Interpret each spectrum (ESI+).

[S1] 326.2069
- Very strong: 183.1492 [C10H19N2O+]	70.0654 [C4H8N+]
- Strong: 211.1441 [C11H19N2O2+]	86.0965 [C5H12N+]	72.0810 [C4H10N+]
- Medium: 156.0768 [C6H10N3O2+]	129.1024	120.0806 [C8H10N+]	116.0705 [C5H10NO2+]	110.0713 [C5H8N3+]
Result: Tentatively Pro-Ile-Pro, CCC(C)C(NC(=O)C1CCCN1)C(=O)N1CCCC1C(=O)O or a related isomer (C16H27N3O4, [M+H]+). Confidence 0.50. Eluted at 110 s.
Chance of each structure for C16H27N3O4 [M+H]+: Pro-Ile-Pro, CCC(C)C(NC(=O)C1CCCN1)C(=O)N1CCCC1C(=O)O, p=0.39; Pro-Leu-Pro, CC(C)CC(NC(=O)C1CCCN1)C(=O)N1CCCC1C(=O)O, p=0.07; Ile-Pro-Pro, CCC(C)C(N)C(=O)N1CCCC1C(=O)N1CCCC1C(=O)O, p=0.04; none of these, p=0.50

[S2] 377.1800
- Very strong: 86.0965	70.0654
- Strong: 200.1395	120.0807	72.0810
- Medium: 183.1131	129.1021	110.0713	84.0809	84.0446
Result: Small ions: 120.0807 C8H10N+, 110.0713 C5H8N3+, 86.0965 C5H12N+, 84.0809 C5H10N+, 84.0446 C4H6NO+, 72.0810 C4H10N+, 70.0654 C4H8N+. Commonly read as 120.0807 (phenylalanine immonium), 110.0713 (histidine immonium), 86.0965 (leucine or isoleucine immonium), though other structures fit. Eluted at 111 s.

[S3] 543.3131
- Very strong: 70.0654 [C4H8N+]
- Strong: 316.1871 [C14H26N3O5+]	129.1022	84.0808 [C5H10N+]	72.0810 [C4H10N+]
- Medium: 199.1070 [C9H15N2O3+]	187.1072 [C8H15N2O3+]	171.1127 [C8H15N2O2+]	110.0713 [C5H8N3+]	86.0965 [C5H12N+]
Result: Best ion formula, uncertain: C24H43N6O8+. Another ion of the same compound would help confirm this. Confidence 0.79. Eluted at 111 s.

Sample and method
Sample origin: Mus musculus
MS platform: Q Exactive
Method: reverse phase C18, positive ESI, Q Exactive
Extract: methanol-water (1:1)
Title: ABX 3D Mouse Plates 1-16
Repository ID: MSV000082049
